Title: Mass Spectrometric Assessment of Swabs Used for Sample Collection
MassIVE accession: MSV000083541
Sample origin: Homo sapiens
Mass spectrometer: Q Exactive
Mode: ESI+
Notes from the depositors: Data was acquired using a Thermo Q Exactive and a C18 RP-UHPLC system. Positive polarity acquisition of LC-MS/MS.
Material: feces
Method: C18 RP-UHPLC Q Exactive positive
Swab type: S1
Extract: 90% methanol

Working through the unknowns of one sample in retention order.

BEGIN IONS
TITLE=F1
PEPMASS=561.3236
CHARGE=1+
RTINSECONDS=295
55.0547 4 C4H7+
59.0497 7 C3H7O+
67.0546 6 C5H7+
69.0702 4 C5H9+
73.0287 9 C3H5O2+
79.0545 8 C6H7+
80.0546 3
81.0338 12 C5H5O+
81.0702 9 C6H9+
83.0494 11 C5H7O+
87.0440 7 C4H7O2+
89.0598 29 C4H9O2+
91.0543 8 C7H7+
93.0700 7 C7H9+
95.0493 6 C6H7O+
95.0856 4 C7H11+
105.0701 7 C8H9+
107.0855 3 C8H11+
117.0701 4 C9H9+
117.0915 3 C6H13O2+
119.0856 3 C9H11+
123.0803 3 C8H11O+
129.0701 3 C10H9+
131.0858 8 C10H11+
133.0860 11
133.1013 3
171.1379 3 C10H19O2+
561.3252 100 C26H50NaO11+ (precursor)
END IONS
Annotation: Ion C26H50NaO11+, likely [M+Na]+ of C26H50O11; structure open. This ion alone may not settle the call.

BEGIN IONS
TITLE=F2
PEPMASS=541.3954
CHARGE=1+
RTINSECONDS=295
57.0340 11 C3H5O+
59.0497 100 C3H7O+
67.0547 3
73.0288 5 C3H5O2+
79.0545 6 C6H7+
81.0336 6 C5H5O+
81.0700 6 C6H9+
83.0493 5 C5H7O+
87.0443 4 C4H7O2+
89.0598 16 C4H9O2+
91.0545 3
93.0702 3
95.0494 3
95.0858 3
97.0648 4
105.0702 3
115.0752 4 C6H11O2+
117.0911 27 C6H13O2+
133.0859 9
169.1224 9 C10H17O2+
170.1258 4
171.1384 8 C10H19O2+
175.1332 6 C9H19O3+
225.1851 22 C14H25O2+
243.1593 8 C13H23O4+
243.1958 4 C14H27O3+
361.1656 4
447.3464 4
END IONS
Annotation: [M+H]+ of C27H56O10; probably PPG (9), CC(O)COC(C)COC(C)COC(C)COC(C)COC(C)COC(C)COC(C)COC(C)CO or a near isomer.
Ranked candidates for C27H56O10 [M+H]+: 0.42 PPG (9), CC(O)COC(C)COC(C)COC(C)COC(C)COC(C)COC(C)COC(C)COC(C)CO | 0.58 none of these

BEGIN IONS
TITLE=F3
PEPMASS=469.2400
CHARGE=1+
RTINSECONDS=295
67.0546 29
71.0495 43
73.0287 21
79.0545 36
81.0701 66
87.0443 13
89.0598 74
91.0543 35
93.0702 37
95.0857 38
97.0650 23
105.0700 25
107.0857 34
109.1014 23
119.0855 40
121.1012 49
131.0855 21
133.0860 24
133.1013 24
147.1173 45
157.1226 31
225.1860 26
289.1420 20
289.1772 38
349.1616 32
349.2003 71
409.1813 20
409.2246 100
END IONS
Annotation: Precursor loses C6H12O6 to 289.1772. Small ions: 157.1226 C9H17O2+, 147.1173 C11H15+, 131.0855 C10H11+, 121.1012 C9H13+, 119.0855 C9H11+, 109.1014 C8H13+, 107.0857 C8H11+, 105.0700 C8H9+, 97.0650 C6H9O+, 95.0857 C7H11+, 93.0702 C7H9+, 91.0543 C7H7+, 89.0598 C4H9O2+, 87.0443 C4H7O2+, 81.0701 C6H9+, 79.0545 C6H7+, 73.0287 C3H5O2+, 71.0495 C4H7O+, 67.0546 C5H7+.

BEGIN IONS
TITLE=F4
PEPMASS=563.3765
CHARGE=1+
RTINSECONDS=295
55.0548 4 C4H7+
67.0546 5 C5H7+
71.0495 2 C4H7O+
73.0288 5 C3H5O2+
79.0545 9 C6H7+
81.0337 7 C5H5O+
81.0702 7 C6H9+
83.0493 7 C5H7O+
87.0443 6 C4H7O2+
89.0599 17 C4H9O2+ from *COC(C)CO
91.0544 5 C7H7+
93.0701 5 C7H9+
95.0492 5 C6H7O+
95.0857 5 C7H11+
97.0653 3 C6H9O+
102.0676 2
105.0698 5 C8H9+
107.0856 2 C8H11+
119.0859 3 C9H11+
121.1015 2 C9H13+
123.0809 2 C8H11O+
129.0702 3 C10H9+
131.0857 5 C10H11+
133.0861 6
133.1013 2
171.1381 3 C10H19O2+
177.1125 1
563.3794 100 C27H56NaO10+ (precursor)
END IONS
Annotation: [M+Na]+ of C27H56O10, probably PPG (9), CC(O)COC(C)COC(C)COC(C)COC(C)COC(C)COC(C)COC(C)COC(C)CO. This ion alone may not settle the call.

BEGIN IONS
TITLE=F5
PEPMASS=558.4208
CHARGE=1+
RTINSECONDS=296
57.0341 11 C3H5O+
59.0497 100 C3H7O+
67.0546 4
73.0288 4 C3H5O2+
79.0544 7 C6H7+
81.0337 7 C5H5O+
81.0702 7 C6H9+
83.0493 6 C5H7O+
87.0442 5 C4H7O2+
89.0598 18 C4H9O2+ from *COC(C)CO
91.0544 4 C7H7+
93.0700 4 C7H9+
95.0491 4
95.0857 3
97.0649 3
99.0805 4
105.0700 4 C8H9+
115.0755 6 C6H11O2+
117.0911 39 C6H13O2+
131.0858 3
133.0861 8
157.1221 4
169.1226 8 C10H17O2+
170.1257 4
171.1383 7 C10H19O2+
175.1330 13 C9H19O3+
233.1750 4
447.3488 4
END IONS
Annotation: [M+NH4]+ of C27H56O10, probably PPG (9), CC(O)COC(C)COC(C)COC(C)COC(C)COC(C)COC(C)COC(C)COC(C)CO. Class: Organooxygen compounds.
Ranked candidates for C27H56O10 [M+NH4]+: 0.82 PPG (9), CC(O)COC(C)COC(C)COC(C)COC(C)COC(C)COC(C)COC(C)COC(C)CO | 0.18 none of these

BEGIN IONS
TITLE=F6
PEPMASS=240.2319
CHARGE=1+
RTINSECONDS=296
55.0547 12 C4H7+
57.0341 8 C3H5O+
57.0705 10 C4H9+
67.0546 13 C5H7+
69.0702 18 C5H9+
71.0495 16 C4H7O+
79.0545 51 C6H7+
81.0701 36 C6H9+
83.0856 9 C6H11+
85.0649 9 C5H9O+
91.0544 10 C7H7+
93.0700 74 C7H9+
95.0856 39 C7H11+
105.0701 30 C8H9+
107.0857 19 C8H11+
109.1014 23 C8H13+
119.0855 19 C9H11+
121.1013 66 C9H13+
122.1049 12
123.0805 12 C8H11O+
133.1011 14
135.1168 12
137.1328 7 C10H17+
161.1326 25
162.1366 8
179.1433 27
180.1469 10
240.2324 100 C15H30NO+ (precursor)
END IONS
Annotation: Ion formula probably C15H30NO+.

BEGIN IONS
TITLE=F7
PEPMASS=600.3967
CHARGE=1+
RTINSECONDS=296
55.0547 5 C4H7+
67.0546 4 C5H7+
73.0287 5 C3H5O2+
79.0545 9 C6H7+
81.0337 9 C5H5O+
81.0701 8 C6H9+
83.0494 9 C5H7O+
87.0442 6 C4H7O2+
89.0598 29 C4H9O2+
91.0543 4 C7H7+
93.0700 5 C7H9+
95.0492 4 C6H7O+
95.0856 4 C7H11+
97.0649 3
99.0441 7 C5H7O2+
105.0702 5 C8H9+
107.0497 3
107.0855 3
117.0697 2
131.0856 5 C10H11+
133.0860 15
133.1008 3
145.1015 3
169.1225 100 C10H17O2+
170.1263 3
171.1382 7 C10H19O2+
177.1129 4
225.1856 6 C14H25O2+
END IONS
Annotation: Ion C28H58NO12+, likely [M+NH4]+ of C28H54O12; structure open.

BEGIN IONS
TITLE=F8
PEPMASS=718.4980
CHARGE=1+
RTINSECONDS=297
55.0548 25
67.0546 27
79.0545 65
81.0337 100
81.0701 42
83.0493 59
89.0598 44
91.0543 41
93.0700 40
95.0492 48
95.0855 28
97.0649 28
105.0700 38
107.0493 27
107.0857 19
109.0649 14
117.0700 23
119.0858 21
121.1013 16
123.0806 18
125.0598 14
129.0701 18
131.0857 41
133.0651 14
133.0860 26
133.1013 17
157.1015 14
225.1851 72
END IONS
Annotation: Small ions: 157.1015 C12H13+, 131.0857 C10H11+, 129.0701 C10H9+, 125.0598 C7H9O2+, 123.0806 C8H11O+, 121.1013 C9H13+, 119.0858 C9H11+, 117.0700 C9H9+, 109.0649 C7H9O+, 107.0857 C8H11+, 107.0493 C7H7O+, 105.0700 C8H9+, 97.0649 C6H9O+, 95.0855 C7H11+, 95.0492 C6H7O+, 93.0700 C7H9+, 91.0543 C7H7+, 89.0598 C4H9O2+, 83.0493 C5H7O+, 81.0701 C6H9+, 81.0337 C5H5O+, 79.0545 C6H7+, 67.0546 C5H7+, 55.0548 C4H7+.

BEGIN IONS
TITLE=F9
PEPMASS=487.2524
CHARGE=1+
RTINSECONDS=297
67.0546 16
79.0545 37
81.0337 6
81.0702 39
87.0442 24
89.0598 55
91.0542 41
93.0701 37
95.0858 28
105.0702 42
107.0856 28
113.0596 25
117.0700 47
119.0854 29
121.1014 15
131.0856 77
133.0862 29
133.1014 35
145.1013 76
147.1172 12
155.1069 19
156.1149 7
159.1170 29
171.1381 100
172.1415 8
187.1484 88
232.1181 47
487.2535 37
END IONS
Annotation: Small ions: 171.1381 C10H19O2+, 159.1170 C12H15+, 155.1069 C9H15O2+, 147.1172 C11H15+, 145.1013 C11H13+, 131.0856 C10H11+, 121.1014 C9H13+, 119.0854 C9H11+, 117.0700 C9H9+, 113.0596 C6H9O2+, 107.0856 C8H11+, 105.0702 C8H9+, 95.0858 C7H11+, 93.0701 C7H9+, 91.0542 C7H7+, 89.0598 C4H9O2+, 87.0442 C4H7O2+, 81.0702 C6H9+, 81.0337 C5H5O+, 79.0545 C6H7+, 67.0546 C5H7+. Candidate ion formulas, none certain: C24H39O10+ (score 0.48, explains 95%).

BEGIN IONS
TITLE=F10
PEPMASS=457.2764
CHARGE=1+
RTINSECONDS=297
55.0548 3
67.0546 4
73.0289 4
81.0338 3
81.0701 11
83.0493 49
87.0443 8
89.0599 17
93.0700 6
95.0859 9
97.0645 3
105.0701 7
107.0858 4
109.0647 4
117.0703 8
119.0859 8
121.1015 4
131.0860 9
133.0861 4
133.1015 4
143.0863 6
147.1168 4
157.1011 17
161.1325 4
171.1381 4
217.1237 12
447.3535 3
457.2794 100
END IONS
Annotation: Small ions: 171.1381 C10H19O2+, 161.1325 C12H17+, 157.1011 C12H13+, 147.1168 C11H15+, 131.0860 C10H11+, 121.1015 C9H13+, 119.0859 C9H11+, 117.0703 C9H9+, 109.0647 C7H9O+, 107.0858 C8H11+, 105.0701 C8H9+, 97.0645 C6H9O+, 95.0859 C7H11+, 93.0700 C7H9+, 89.0599 C4H9O2+, 87.0443 C4H7O2+, 83.0493 C5H7O+, 81.0701 C6H9+, 81.0338 C5H5O+, 73.0289 C3H5O2+, 67.0546 C5H7+, 55.0548 C4H7+. Candidate ion formulas, none certain: C22H42NaO8+ (score 0.17, explains 90%).

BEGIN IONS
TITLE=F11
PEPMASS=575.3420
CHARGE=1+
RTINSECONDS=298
55.0547 14 C4H7+
67.0546 20 C5H7+
73.0287 26 C3H5O2+
79.0545 35 C6H7+
81.0336 39 C5H5O+
81.0702 34 C6H9+
83.0493 32 C5H7O+
87.0442 43 C4H7O2+
89.0598 100 C4H9O2+
91.0543 26 C7H7+
93.0699 22 C7H9+
95.0494 23 C6H7O+
95.0857 17 C7H11+
97.0650 13 C6H9O+
99.0443 24 C5H7O2+
105.0700 25 C8H9+
107.0493 11 C7H7O+
107.0857 13 C8H11+
113.0598 12 C6H9O2+
117.0698 12 C9H9+
119.0857 17 C9H11+
131.0857 23 C10H11+
133.0859 37
133.1018 12
157.0866 19 C8H13O3+
169.1226 14 C10H17O2+
171.1382 16 C10H19O2+
232.1183 29
END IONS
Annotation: Ion formula probably C29H51O11+. The call may need more than this one scan.

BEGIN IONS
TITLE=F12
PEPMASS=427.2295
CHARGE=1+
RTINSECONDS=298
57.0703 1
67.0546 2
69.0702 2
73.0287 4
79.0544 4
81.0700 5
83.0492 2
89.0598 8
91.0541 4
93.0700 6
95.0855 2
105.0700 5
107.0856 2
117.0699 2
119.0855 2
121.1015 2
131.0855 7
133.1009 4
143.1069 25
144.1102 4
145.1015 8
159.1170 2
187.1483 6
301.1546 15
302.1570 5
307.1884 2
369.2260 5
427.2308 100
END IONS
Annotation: Small ions: 159.1170 C12H15+, 145.1015 C11H13+, 143.1069 C8H15O2+, 131.0855 C10H11+, 121.1015 C9H13+, 119.0855 C9H11+, 117.0699 C9H9+, 107.0856 C8H11+, 105.0700 C8H9+, 95.0855 C7H11+, 93.0700 C7H9+, 91.0541 C7H7+, 89.0598 C4H9O2+, 83.0492 C5H7O+, 81.0700 C6H9+, 79.0544 C6H7+, 73.0287 C3H5O2+, 69.0702 C5H9+, 67.0546 C5H7+, 57.0703 C4H9+.

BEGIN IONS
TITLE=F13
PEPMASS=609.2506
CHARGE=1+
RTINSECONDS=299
67.0546 36 C5H7+
71.0495 27 C4H7O+
79.0545 57 C6H7+
81.0337 67 C5H5O+
81.0701 55 C6H9+
83.0494 57 C5H7O+
87.0442 26 C4H7O2+
89.0599 100 C4H9O2+
91.0544 50 C7H7+
93.0699 40 C7H9+
95.0492 48 C6H7O+
95.0856 27 C7H11+
97.0649 26 C6H9O+
105.0700 55 C8H9+
107.0493 22 C7H7O+
117.0698 42 C9H9+
119.0857 33 C9H11+
129.0700 41 C10H9+
131.0856 47 C10H11+
133.0860 47
141.0703 24 C11H9+
143.0858 96 C11H11+
157.1015 26 C12H13+
169.1011 50 C13H13+
227.1433 48 C16H19O+
489.2099 41 C24H34NaO9+
549.2312 52 C26H38NaO11+
609.2524 67 C28H42NaO13+ (precursor)
END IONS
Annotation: Ion formula probably C28H42NaO13+.

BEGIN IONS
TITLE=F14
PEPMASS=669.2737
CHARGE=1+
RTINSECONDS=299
55.0548 22 C4H7+
67.0547 42 C5H7+
71.0495 22 C4H7O+
79.0545 77 C6H7+
81.0338 100 C5H5O+
81.0702 50 C6H9+
83.0494 80 C5H7O+
87.0443 21 C4H7O2+
89.0599 56 C4H9O2+
91.0543 52 C7H7+
93.0700 45 C7H9+
95.0493 69 C6H7O+
95.0856 33 C7H11+
97.0650 26 C6H9O+
105.0700 55 C8H9+
107.0492 23 C7H7O+
107.0856 23 C8H11+
117.0700 34 C9H9+
119.0859 29 C9H11+
123.0808 25 C8H11O+
129.0702 30 C10H9+
131.0857 53 C10H11+
133.0859 27
141.0698 28 C11H9+
143.0858 30 C11H11+
157.1017 21 C12H13+
169.1013 67 C13H13+
227.1439 27 C16H19O+
END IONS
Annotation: Ion C30H46NaO15+, likely [M+Na]+ of C30H46O15; structure open. This ion alone may not settle the call.

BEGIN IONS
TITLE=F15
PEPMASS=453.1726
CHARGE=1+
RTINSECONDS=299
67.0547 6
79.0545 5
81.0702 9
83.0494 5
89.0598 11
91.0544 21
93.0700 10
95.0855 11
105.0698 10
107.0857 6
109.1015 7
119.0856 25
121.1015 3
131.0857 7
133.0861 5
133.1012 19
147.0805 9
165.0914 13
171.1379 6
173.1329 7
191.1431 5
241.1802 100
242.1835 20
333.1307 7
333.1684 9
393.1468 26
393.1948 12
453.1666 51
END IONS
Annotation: Small ions: 173.1329 C13H17+, 171.1379 C10H19O2+, 165.0914 C10H13O2+, 131.0857 C10H11+, 119.0856 C9H11+, 109.1015 C8H13+, 107.0857 C8H11+, 105.0698 C8H9+, 95.0855 C7H11+, 93.0700 C7H9+, 91.0544 C7H7+, 89.0598 C4H9O2+, 83.0494 C5H7O+, 81.0702 C6H9+, 79.0545 C6H7+, 67.0547 C5H7+.

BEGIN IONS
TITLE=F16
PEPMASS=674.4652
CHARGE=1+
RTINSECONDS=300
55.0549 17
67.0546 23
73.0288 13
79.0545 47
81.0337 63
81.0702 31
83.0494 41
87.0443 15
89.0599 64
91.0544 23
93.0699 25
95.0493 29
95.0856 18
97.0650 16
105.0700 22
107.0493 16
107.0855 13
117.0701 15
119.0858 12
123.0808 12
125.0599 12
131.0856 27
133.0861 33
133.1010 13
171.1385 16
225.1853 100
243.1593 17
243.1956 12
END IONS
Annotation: Small ions: 171.1385 C10H19O2+, 131.0856 C10H11+, 125.0599 C7H9O2+, 123.0808 C8H11O+, 119.0858 C9H11+, 117.0701 C9H9+, 107.0855 C8H11+, 107.0493 C7H7O+, 105.0700 C8H9+, 97.0650 C6H9O+, 95.0856 C7H11+, 95.0493 C6H7O+, 93.0699 C7H9+, 91.0544 C7H7+, 89.0599 C4H9O2+, 87.0443 C4H7O2+, 83.0494 C5H7O+, 81.0702 C6H9+, 81.0337 C5H5O+, 79.0545 C6H7+, 73.0288 C3H5O2+, 67.0546 C5H7+, 55.0549 C4H7+.

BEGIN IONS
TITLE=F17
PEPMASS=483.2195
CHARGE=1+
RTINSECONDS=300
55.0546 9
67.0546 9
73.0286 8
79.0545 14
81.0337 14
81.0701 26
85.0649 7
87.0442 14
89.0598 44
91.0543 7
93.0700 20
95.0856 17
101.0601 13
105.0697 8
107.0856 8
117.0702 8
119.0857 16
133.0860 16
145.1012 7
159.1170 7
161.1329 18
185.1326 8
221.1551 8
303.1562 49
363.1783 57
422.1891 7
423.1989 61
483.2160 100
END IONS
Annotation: Precursor loses C2H4O2 to 423.1989, C6H12O6 to 303.1562. Small ions: 161.1329 C12H17+, 159.1170 C12H15+, 145.1012 C11H13+, 119.0857 C9H11+, 117.0702 C9H9+, 107.0856 C8H11+, 105.0697 C8H9+, 101.0601 C5H9O2+, 95.0856 C7H11+, 93.0700 C7H9+, 91.0543 C7H7+, 89.0598 C4H9O2+, 87.0442 C4H7O2+, 85.0649 C5H9O+, 81.0701 C6H9+, 81.0337 C5H5O+, 79.0545 C6H7+, 73.0286 C3H5O2+, 67.0546 C5H7+, 55.0546 C4H7+. Candidate ion formulas, none certain: C22H36NaO10+ (score 0.17, explains 97%).

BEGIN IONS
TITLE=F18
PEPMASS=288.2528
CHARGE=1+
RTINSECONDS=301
56.0500 3 C3H6N+
57.0704 5 C4H9+
71.0859 3 C5H11+
74.0604 16 C3H8NO+
85.1014 1
88.0758 42 C4H10NO+
102.0551 4 C4H8NO2+
116.0708 2
120.0657 8 C4H10NO3+
228.2327 1
242.2481 38 C15H32NO+
243.2509 2
270.2430 5 C16H32NO2+
288.2534 100 C16H34NO3+ (precursor)
END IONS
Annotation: Ion C16H34NO3+, likely [M+H]+ of C16H33NO3; structure open.
Ranked candidates for C16H33NO3 [M+H]+: 0.25 2-[dodecyl(2-hydroxyethyl)amino]acetic acid, CCCCCCCCCCCCN(CCO)CC(=O)O | 0.75 none of these

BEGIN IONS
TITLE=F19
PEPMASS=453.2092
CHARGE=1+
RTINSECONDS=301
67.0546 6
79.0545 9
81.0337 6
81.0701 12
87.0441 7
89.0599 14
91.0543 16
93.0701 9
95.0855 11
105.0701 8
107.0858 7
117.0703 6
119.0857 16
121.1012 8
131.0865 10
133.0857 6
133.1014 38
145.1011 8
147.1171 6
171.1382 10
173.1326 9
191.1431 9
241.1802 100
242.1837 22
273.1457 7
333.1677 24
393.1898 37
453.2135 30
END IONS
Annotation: Precursor loses C2H4O2 to 393.1898. Small ions: 173.1326 C13H17+, 171.1382 C10H19O2+, 147.1171 C11H15+, 145.1011 C11H13+, 121.1012 C9H13+, 119.0857 C9H11+, 117.0703 C9H9+, 107.0858 C8H11+, 105.0701 C8H9+, 95.0855 C7H11+, 93.0701 C7H9+, 91.0543 C7H7+, 89.0599 C4H9O2+, 87.0441 C4H7O2+, 81.0701 C6H9+, 81.0337 C5H5O+, 79.0545 C6H7+, 67.0546 C5H7+. Candidate ion formulas, none certain: C21H34NaO9+ (score 0.25, explains 90%).
